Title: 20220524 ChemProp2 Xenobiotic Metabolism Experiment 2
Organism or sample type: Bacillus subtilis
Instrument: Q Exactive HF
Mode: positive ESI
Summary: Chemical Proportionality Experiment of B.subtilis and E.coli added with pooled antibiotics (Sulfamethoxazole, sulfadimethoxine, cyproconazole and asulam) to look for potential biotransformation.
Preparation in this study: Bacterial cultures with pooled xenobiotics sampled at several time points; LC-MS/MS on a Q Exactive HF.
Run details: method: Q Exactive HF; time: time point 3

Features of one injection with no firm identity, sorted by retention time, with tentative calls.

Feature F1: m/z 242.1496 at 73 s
69.070 3
84.045 44 C4H6NO+ (C7H14N2O2 lost)
86.097 100 C5H12N+ (C6H8N2O3 lost)
129.066 17 C5H9N2O2+ (C6H11NO lost)
141.066 6 C6H9N2O2+ (C5H11NO lost)
169.134 2
197.128 68 C10H17N2O2+ (CH3NO lost)
225.123 37 C11H17N2O3+ (NH3 lost)
ID: Tentatively CC(C)CC1NC(=O)C(CCC(N)=O)NC1=O or a related isomer (C11H19N3O3, [M+H]+).
Chance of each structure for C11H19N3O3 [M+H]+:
  CC(C)CC1NC(=O)C(CCC(N)=O)NC1=O (64%)
  3-(5-butan-2-yl-3,6-dioxopiperazin-2-yl)propanamide, CCC(C)C1NC(=O)C(CCC(N)=O)NC1=O (in silico) (3%)
  other (33%)

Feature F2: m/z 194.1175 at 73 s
58.066 35 C3H8N+ (C8H8O2 lost)
82.934 13
107.049 8 C7H7O+ (C4H9NO lost)
135.044 91 C8H7O2+ (C3H9N lost)
141.970 38
142.978 10
147.957 10
156.957 8
170.973 31
194.117 100 C11H16NO2+ (precursor)
ID: Ion C11H16NO2+, likely [M+H]+ of C11H15NO2; structure open. This scan alone may not settle the call.

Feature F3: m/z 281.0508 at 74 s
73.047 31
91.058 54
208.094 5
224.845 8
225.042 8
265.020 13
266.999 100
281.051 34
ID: Likely siloxane background ion.

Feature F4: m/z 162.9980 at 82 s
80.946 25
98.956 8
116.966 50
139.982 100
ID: Likely inorganic or metal-containing ion.

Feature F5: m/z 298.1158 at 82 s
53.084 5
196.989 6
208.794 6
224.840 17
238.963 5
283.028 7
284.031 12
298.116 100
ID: Ion formula C14H17N3NaO3+; adduct and structure open. This ion alone may not settle the call.

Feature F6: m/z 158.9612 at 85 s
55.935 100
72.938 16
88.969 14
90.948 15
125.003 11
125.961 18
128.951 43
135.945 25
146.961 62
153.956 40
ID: Likely inorganic or metal-containing ion.

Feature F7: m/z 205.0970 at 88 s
91.055 8 C7H7+ (C4H6N2O2 lost)
103.054 3
114.043 7
120.081 100 C8H10N+ (C3H3NO2 lost)
131.049 10 C9H7O+ (C2H6N2O lost)
132.081 19 C9H10N+ (C2H3NO2 lost)
148.076 5 C9H10NO+ (C2H3NO lost)
160.075 5 C10H10NO+ (CH3NO lost)
177.102 12 C10H13N2O+ (CO lost)
205.097 15 C11H13N2O2+ (precursor)
ID: Tentatively O=C1CNC(=O)C(Cc2ccccc2)N1 or a related isomer (C11H12N2O2, [M+H]+).
Chance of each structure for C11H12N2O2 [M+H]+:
  O=C1CNC(=O)C(Cc2ccccc2)N1 (58%)
  other (42%)

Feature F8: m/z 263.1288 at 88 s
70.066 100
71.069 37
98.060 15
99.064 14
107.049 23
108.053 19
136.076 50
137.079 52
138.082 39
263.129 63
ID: Low-mass fragments fit 107.049 C7H7O+, 98.060 C5H8NO+, 70.066 C4H8N+. Possible markers: 70.066 (proline immonium). Formula: undetermined. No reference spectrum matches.

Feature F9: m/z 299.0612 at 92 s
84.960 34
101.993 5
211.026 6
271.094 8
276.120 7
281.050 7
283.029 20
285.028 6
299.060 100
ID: Likely metal adduct ion. This scan alone may not settle the call.

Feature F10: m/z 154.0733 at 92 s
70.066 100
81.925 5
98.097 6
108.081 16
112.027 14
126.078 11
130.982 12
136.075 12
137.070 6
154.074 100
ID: Losses from the precursor: CO to 126.078, C3H6 to 112.027. Low-mass fragments fit 108.081 C7H10N+. Formula: undetermined. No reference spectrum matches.

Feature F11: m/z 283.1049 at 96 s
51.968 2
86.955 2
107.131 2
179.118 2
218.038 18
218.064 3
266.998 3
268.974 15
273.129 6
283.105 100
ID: Ion formula C14H16N2NaO3+; adduct and structure open. This ion alone may not settle the call.

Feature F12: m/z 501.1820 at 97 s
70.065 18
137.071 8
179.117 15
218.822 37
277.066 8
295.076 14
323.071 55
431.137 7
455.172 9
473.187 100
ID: Losses from the precursor: CO to 473.187. Low-mass fragments fit 137.071 C7H9N2O+, 70.065 C4H8N+. Possible markers: 70.065 (proline immonium). Formula: undetermined. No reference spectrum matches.

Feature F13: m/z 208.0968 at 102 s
138.091 97 C8H12NO+ (C3H2O2 lost)
149.059 12 C9H9O2+ (C2H5NO lost)
174.985 14
184.969 59
208.097 100 C11H14NO3+ (precursor)
ID: Ion C11H14NO3+, likely [M+H]+ of C11H13NO3; structure open. This scan alone may not settle the call.

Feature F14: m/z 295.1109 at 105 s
84.045 8 C4H6NO+
85.040 12 C3H5N2O+
107.049 15 C7H7O+ (C7H12N2O2S lost)
136.075 9 C8H10NO+ (C6H9NO2S lost)
141.066 10 C6H9N2O2+ (C8H10OS lost)
146.060 6 C9H8NO+ (C5H11NO2S lost)
202.086 10 C12H12NO2+ (C2H7NOS lost)
219.112 13 C12H15N2O2+ (C2H4OS lost)
231.113 22 C13H15N2O2+ (CH4OS lost)
247.107 100 C13H15N2O3+ (CH4S lost)
ID: [M+H]+ of C14H18N2O3S; probably CSCCC1NC(=O)C(Cc2ccc(O)cc2)NC1=O or a near isomer.
Chance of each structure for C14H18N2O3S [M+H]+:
  CSCCC1NC(=O)C(Cc2ccc(O)cc2)NC1=O (76%)
  other (24%)

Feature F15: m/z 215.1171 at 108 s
66.939 4
70.066 8 C4H8N+ (C9H7NO lost)
74.097 11
76.887 3
95.061 4 C5H7N2+ (C8H8O lost)
116.052 4
118.964 3
187.123 19 C12H15N2+ (CO lost)
198.148 3
215.118 100 C13H15N2O+ (precursor)
ID: Best ion formula, uncertain: C13H15N2O+.

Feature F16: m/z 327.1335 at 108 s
89.060 3
107.049 38 C7H7O+
114.043 4
119.049 3
136.076 100 C8H10NO+ (C10H9NO3 lost)
146.060 4
221.091 12
254.117 8
299.139 4
327.132 7 C18H19N2O4+ (precursor)
ID: [M+H]+ of C18H18N2O4; probably O=C1NC(Cc2ccc(O)cc2)C(=O)NC1Cc1ccc(O)cc1 or a near isomer.
Chance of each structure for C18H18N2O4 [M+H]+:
  O=C1NC(Cc2ccc(O)cc2)C(=O)NC1Cc1ccc(O)cc1 (78%)
  other (22%)

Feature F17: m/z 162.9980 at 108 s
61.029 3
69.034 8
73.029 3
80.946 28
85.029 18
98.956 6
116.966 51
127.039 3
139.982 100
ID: Likely inorganic or metal-containing ion. This scan alone may not settle the call.

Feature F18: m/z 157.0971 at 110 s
69.070 25 C5H9+ (C2H4N2O2 lost)
73.040 5 C2H5N2O+ (C5H8O lost)
86.097 100 C5H12N+ (C2HNO2 lost)
97.008 3
106.992 3
112.112 20
125.003 12
129.102 35 C6H13N2O+ (CO lost)
157.097 10 C7H13N2O2+ (precursor)
ID: Ion C7H13N2O2+, likely [M+H]+ of C7H12N2O2; structure open.
Chance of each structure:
  5-isobutylhydantoin, CC(C)CC1NC(=O)NC1=O as [M+H]+ (14%)
  5-butan-2-ylimidazolidine-2,4-dione, CCC(C)C1NC(=O)NC1=O as [M+H]+ (5%)
  CC(C)CC(NC(N)=O)C(=O)O as [M+H-H2O]+ (4%)
  other (77%)

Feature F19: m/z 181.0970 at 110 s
70.066 6 C4H8N+ (C5H5NO2 lost)
122.068 10
125.071 27 C6H9N2O+ (C3H4O lost)
135.091 4 C8H11N2+ (CH2O2 lost)
138.986 5
153.102 9 C8H13N2O+ (CO lost)
153.138 14
157.948 3
163.086 5 C9H11N2O+ (H2O lost)
181.097 100 C9H13N2O2+ (precursor)
ID: Ion formula C9H13N2O2+; adduct and structure open. This scan alone may not settle the call.

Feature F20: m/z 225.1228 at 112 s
84.045 53 C4H6NO+ (C7H11NO2 lost)
84.081 9 C5H10N+ (C6H7NO3 lost)
86.060 9 C4H8NO+ (C7H9NO2 lost)
86.097 100 C5H12N+ (C6H5NO3 lost)
129.066 9 C5H9N2O2+ (C6H8O lost)
141.065 6 C6H9N2O2+ (C5H8O lost)
197.128 22 C10H17N2O2+ (CO lost)
221.219 9
221.246 15
225.121 16 C11H17N2O3+ (precursor)
ID: Best ion formula, uncertain: C11H17N2O3+. This scan alone may not settle the call.
Chance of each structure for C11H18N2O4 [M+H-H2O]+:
  Pyroglutamylleucine, CC(C)CC(NC(=O)C1CCC(=O)N1)C(=O)O (10%)
  CC(C)CC1NC(=O)C(CCC(=O)O)NC1=O (10%)
  other (80%)

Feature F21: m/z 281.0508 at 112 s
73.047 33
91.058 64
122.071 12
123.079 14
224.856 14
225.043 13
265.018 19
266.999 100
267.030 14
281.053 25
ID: Likely siloxane background ion.

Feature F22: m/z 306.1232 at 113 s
112.112 3
219.091 7 C15H11N2+ (C3H5NO2 lost)
224.843 6
233.108 3
260.118 7 C17H14N3+ (CH2O2 lost)
265.701 3
281.062 4
283.077 17
288.113 100 C18H14N3O+ (H2O lost)
306.123 14 C18H16N3O2+ (precursor)
ID: Ion C18H16N3O2+, likely [M+H]+ of C18H15N3O2; structure open.

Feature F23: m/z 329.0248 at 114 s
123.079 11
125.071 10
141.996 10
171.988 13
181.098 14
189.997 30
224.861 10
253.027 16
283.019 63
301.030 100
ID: Losses from the precursor: CO to 301.030, CH2O2 to 283.019. Low-mass fragments fit 125.071 C6H9N2O+. Formula: undetermined. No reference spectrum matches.

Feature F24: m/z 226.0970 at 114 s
86.097 3
157.075 4
181.076 17 C12H9N2+ (CH3NO lost)
181.098 12
198.103 10 C12H12N3+ (CO lost)
212.163 3
226.097 100 C13H12N3O+ (precursor)
ID: Ion C13H12N3O+, likely [M+H]+ of C13H11N3O; structure open.

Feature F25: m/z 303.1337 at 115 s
130.066 3
195.092 100 C13H11N2+ (C3H8O4 lost)
207.092 11 C14H11N2+ (C2H8O4 lost)
221.269 13
224.095 4
225.102 6 C14H13N2O+ (C2H6O3 lost)
255.112 3
267.114 7 C16H15N2O2+ (2 H2O lost)
285.123 96 C16H17N2O3+ (H2O lost)
303.134 26 C16H19N2O4+ (precursor)
ID: [M+H]+ of C16H18N2O4; best candidate, uncertain: Aspergillspin B, OCC(O)C(O)CC(O)c1nccc2c1[nH]c1ccccc12.
Chance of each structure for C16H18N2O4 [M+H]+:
  Aspergillspin B, OCC(O)C(O)CC(O)c1nccc2c1[nH]c1ccccc12 (53%)
  other (47%)

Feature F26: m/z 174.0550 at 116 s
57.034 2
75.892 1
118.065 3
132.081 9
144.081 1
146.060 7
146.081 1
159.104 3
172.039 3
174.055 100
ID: Best ion formula, uncertain: C10H8NO2+.

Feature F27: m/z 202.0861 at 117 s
115.913 2
117.112 2
136.042 2
143.073 8 C10H9N+•
160.075 26 C10H10NO+ (C2H2O lost)
202.086 100 C12H12NO2+ (precursor)
ID: Ion C12H12NO2+, likely [M+H]+ of C12H11NO2; structure open.
Chance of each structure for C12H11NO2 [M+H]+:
  CC(=O)Nc1cccc2ccc(O)cc12 (12%)
  (3-methylisoquinolin-1-yl) acetate, CC(=O)Oc1nc(C)cc2ccccc12 (4%)
  other (84%)

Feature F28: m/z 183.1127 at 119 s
69.070 86 C5H9+ (C4H6N2O2 lost)
74.097 11 C4H12N+ (C5H3NO2 lost)
86.097 25 C5H12N+ (C4H3NO2 lost)
87.056 85 C3H7N2O+ (C6H8O lost)
96.081 9 C6H10N+ (C3H5NO2 lost)
98.097 7 C6H12N+ (C3H3NO2 lost)
99.056 97 C4H7N2O+ (C5H8O lost)
127.123 66 C7H15N2+ (C2O2 lost)
155.118 100 C8H15N2O+ (CO lost)
183.113 13 C9H15N2O2+ (precursor)
ID: Best ion formula, uncertain: C9H15N2O2+.
Chance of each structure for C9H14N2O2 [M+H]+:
  Cyclo-(dehydroAla-Ile), C=C1NC(=O)C(C(C)CC)NC1=O (8%)
  Cyclo(dehydroala-Leu), C=C1NC(=O)C(CC(C)C)NC1=O (5%)
  other (87%)

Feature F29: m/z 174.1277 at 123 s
57.034 6
86.097 5 C5H12N+ (C7H4 lost)
118.065 7 C8H8N+ (C4H8 lost)
129.070 4 C10H9+ (C2H7N lost)
132.081 22 C9H10N+ (C3H6 lost)
144.081 4 C10H10N+ (C2H6 lost)
145.088 5 C10H11N+•
155.178 3
159.104 4 C11H13N+•
174.128 100 C12H16N+ (precursor)
ID: [M+H]+ of C12H15N, probably 2,2,4-Trimethyl-1,2-dihydroquinoline, CC1=CC(C)(C)Nc2ccccc21.
Chance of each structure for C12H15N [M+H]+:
  2,2,4-Trimethyl-1,2-dihydroquinoline, CC1=CC(C)(C)Nc2ccccc21 (74%)
  other (26%)

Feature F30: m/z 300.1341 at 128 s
70.066 69 C4H8N+
139.086 38 C7H11N2O+ (C9H7NO2 lost)
155.081 38 C7H11N2O2+ (C9H7NO lost)
157.076 56 C10H9N2+ (C6H9NO3 lost)
167.081 30 C8H11N2O2+ (C8H7NO lost)
175.086 66 C10H11N2O+ (C6H7NO2 lost)
185.071 24 C11H9N2O+ (C5H9NO2 lost)
254.128 33 C15H16N3O+ (CH2O2 lost)
282.124 100 C16H16N3O2+ (H2O lost)
300.134 41 C16H18N3O3+ (precursor)
ID: Tentatively O=C1C2CC3(O)c4ccccc4NC3N2C(=O)C2CCCN12 or a related isomer (C16H17N3O3, [M+H]+).
Chance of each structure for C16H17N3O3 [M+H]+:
  O=C1C2CC3(O)c4ccccc4NC3N2C(=O)C2CCCN12 (53%)
  other (47%)

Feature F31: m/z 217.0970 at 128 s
91.055 100 C7H7+ (C5H6N2O2 lost)
98.048 4
120.081 14 C8H10N+ (C4H3NO2 lost)
121.065 3
123.055 4
144.081 11 C10H10N+ (C2H3NO2 lost)
155.070 5
161.107 11 C10H13N2+ (C2O2 lost)
189.102 32 C11H13N2O+ (CO lost)
217.098 7 C12H13N2O2+ (precursor)
ID: [M+H]+ of C12H12N2O2; best candidate, uncertain: Cyclo-(dehydroAla-Phe), C=C1NC(=O)C(Cc2ccccc2)NC1=O.
Chance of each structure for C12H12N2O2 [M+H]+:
  Cyclo-(dehydroAla-Phe), C=C1NC(=O)C(Cc2ccccc2)NC1=O (62%)
  other (38%)

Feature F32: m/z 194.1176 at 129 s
58.066 16 C3H8N+ (C8H8O2 lost)
82.934 14
121.065 85 C8H9O+ (C3H7NO lost)
135.044 58 C8H7O2+ (C3H9N lost)
138.056 7 C7H8NO2+ (C4H8 lost)
141.971 45
142.978 14
147.957 8
170.973 46
194.117 100 C11H16NO2+ (precursor)
ID: Ion C11H16NO2+, likely [M+H]+ of C11H15NO2; structure open.

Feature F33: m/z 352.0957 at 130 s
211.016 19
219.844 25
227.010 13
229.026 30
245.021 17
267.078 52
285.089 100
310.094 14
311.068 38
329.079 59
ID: Reads as iron adduct ion (FeC14H22N3O4+). This scan alone may not settle the call.

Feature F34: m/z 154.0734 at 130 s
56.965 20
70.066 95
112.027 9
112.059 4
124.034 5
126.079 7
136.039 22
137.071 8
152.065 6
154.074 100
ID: Low-mass fragments fit 137.071 C7H9N2O+. Formula: undetermined. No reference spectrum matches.
